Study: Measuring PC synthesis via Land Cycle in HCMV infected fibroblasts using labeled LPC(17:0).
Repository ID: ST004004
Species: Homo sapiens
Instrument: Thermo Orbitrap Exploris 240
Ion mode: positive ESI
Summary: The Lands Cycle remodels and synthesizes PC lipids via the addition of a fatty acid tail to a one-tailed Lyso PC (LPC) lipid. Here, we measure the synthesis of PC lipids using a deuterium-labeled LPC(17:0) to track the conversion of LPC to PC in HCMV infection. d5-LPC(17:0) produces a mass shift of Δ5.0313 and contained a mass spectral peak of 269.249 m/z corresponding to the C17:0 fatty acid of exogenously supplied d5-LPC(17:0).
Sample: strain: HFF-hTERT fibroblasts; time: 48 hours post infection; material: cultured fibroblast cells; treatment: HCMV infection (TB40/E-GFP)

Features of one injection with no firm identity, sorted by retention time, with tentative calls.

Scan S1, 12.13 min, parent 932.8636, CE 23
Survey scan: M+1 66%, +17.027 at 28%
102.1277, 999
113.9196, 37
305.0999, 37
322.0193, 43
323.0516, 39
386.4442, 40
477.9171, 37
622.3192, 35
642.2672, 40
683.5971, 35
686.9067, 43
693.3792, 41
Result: Ion formula probably C59H114NO6+. (p = 0.53)

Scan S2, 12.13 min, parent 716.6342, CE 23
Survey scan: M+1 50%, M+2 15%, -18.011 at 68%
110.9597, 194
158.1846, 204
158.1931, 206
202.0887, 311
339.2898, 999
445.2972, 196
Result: Ion formula probably C49H82NO2+. A better scan would help confirm this. Some main peaks are unassigned, so the spectrum may be mixed.

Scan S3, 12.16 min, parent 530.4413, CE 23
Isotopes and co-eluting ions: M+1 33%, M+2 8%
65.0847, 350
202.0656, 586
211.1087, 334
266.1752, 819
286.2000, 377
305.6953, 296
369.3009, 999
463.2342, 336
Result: Ion formula probably C30H60NO6+.

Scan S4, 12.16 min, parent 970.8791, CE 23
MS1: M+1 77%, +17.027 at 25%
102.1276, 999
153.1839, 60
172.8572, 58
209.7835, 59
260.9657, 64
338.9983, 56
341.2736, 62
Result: Ion formula probably C62H116NO6+. (p = 0.74)

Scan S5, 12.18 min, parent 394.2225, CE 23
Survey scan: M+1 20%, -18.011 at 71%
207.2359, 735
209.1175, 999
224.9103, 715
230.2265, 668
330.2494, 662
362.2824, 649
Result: Ion formula probably C21H32NO6+. A better scan would help confirm this.

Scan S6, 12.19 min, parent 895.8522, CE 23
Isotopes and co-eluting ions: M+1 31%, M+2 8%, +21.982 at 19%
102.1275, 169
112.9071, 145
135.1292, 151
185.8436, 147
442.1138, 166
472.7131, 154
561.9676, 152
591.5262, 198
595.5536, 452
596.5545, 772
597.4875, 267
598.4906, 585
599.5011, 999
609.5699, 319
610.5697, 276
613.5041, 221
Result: Ion formula probably C56H112NO6+. The selected precursor is its M+1 isotope peak.

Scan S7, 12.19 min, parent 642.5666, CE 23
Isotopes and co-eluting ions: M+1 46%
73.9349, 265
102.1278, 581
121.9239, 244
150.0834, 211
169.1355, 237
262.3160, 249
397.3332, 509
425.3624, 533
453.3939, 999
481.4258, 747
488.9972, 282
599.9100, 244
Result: The ion is C38H76NO6+. Likely class: Glycerolipids. A better scan would help confirm this. (p = 0.98).
Annotated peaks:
- 425.3624 C26H49O4+
- 453.3939 C28H53O4+ (loss of C10H23NO2)
- 481.4258 C30H57O4+ (loss of C8H19NO2)

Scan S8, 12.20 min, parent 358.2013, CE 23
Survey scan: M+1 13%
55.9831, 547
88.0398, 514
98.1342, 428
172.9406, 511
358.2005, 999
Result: Ion formula probably C21H28NO4+.

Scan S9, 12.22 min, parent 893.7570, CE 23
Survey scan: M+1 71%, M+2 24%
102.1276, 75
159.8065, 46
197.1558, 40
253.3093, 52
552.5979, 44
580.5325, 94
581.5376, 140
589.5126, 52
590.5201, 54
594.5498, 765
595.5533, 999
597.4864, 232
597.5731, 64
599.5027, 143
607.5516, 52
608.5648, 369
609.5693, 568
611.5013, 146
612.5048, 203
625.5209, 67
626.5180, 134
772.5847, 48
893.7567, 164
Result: The ion is C56H102NaO6+. A better scan would help confirm this. Some main peaks are unassigned, so the spectrum may be mixed.

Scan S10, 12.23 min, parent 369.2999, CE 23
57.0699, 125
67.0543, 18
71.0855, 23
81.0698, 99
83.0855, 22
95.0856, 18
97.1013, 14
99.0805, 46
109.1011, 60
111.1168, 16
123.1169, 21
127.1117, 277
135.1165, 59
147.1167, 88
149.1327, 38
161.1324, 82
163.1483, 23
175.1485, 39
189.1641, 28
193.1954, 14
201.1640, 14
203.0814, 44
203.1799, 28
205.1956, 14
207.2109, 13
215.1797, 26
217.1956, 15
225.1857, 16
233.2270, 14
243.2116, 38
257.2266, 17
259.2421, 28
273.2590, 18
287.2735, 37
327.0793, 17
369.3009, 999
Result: Ion formula probably C22H41O4+. Possibly formed in the source. (p = 0.83) The spectrum may be mixed.
Annotated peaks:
- 57.0699 C4H9+
- 67.0543 C5H7+
- 71.0855 C5H11+
- 81.0698 C6H9+
- 83.0855 C6H11+
- 95.0856 C7H11+
- 97.1013 C7H13+
- 99.0805 C6H11O+
- 109.1011 C8H13+
- 111.1168 C8H15+
- 123.1169 C9H15+
- 127.1117 C8H15O+
- 135.1165 C10H15+
- 147.1167 C11H15+
- 149.1327 C11H17+
- 161.1324 C12H17+
- 163.1483 C12H19+
- 175.1485 C13H19+ (loss of C9H22O4)
- 189.1641 C14H21+ (loss of C8H20O4)
- 193.1954 C14H25+ (loss of C8H16O4)
- 201.1640 C15H21+ (loss of C7H20O4)
- 205.1956 C15H25+ (loss of C7H16O4)
- 207.2109 C15H27+ (loss of C7H14O4)
- 225.1857 C14H25O2+ (loss of C8H16O2)
- 233.2270 C17H29+ (loss of C5H12O4)
- 257.2266 C19H29+ (loss of C3H12O4)
- 259.2421 C19H31+ (loss of C3H10O4)
- 287.2735 C21H35+ (loss of CH6O4)
- 369.3009 precursor

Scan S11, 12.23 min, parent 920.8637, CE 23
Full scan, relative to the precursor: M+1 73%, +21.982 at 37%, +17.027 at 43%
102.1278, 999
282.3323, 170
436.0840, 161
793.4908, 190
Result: Ion formula probably C58H114NO6+. Likely class: Glycerolipids. (p = 0.89)

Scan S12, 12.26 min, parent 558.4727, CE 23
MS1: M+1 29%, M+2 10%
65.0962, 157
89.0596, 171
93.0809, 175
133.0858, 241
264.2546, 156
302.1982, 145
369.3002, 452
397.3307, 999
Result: Ion formula probably C32H64NO6+.
Annotated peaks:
- 369.3002 C22H41O4+ (loss of C10H23NO2)
- 397.3307 C24H45O4+ (loss of C8H19NO2)

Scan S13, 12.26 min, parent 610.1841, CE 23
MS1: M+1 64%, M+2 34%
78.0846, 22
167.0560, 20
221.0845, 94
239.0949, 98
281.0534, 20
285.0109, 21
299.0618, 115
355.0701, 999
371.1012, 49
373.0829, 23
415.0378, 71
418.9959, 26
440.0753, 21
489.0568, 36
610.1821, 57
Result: Reads as siloxane background ion. (p = 0.95)

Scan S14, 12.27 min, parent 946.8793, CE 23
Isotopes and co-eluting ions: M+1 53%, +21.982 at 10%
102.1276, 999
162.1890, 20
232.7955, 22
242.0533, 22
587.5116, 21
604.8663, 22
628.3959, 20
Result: Ion formula probably C60H116NO6+. (p = 0.74)

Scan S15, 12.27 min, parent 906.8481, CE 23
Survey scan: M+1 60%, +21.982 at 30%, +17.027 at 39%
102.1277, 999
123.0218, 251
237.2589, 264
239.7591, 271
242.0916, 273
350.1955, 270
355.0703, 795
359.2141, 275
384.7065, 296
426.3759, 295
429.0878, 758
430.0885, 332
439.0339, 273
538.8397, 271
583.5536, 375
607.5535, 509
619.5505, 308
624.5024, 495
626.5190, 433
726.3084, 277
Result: Ion formula probably C57H112NO6+.

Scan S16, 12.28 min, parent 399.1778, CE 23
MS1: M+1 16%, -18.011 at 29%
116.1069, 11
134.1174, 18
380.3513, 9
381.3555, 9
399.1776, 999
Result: Ion formula probably C21H28NaO6+. Another ion of the same compound would help confirm this.
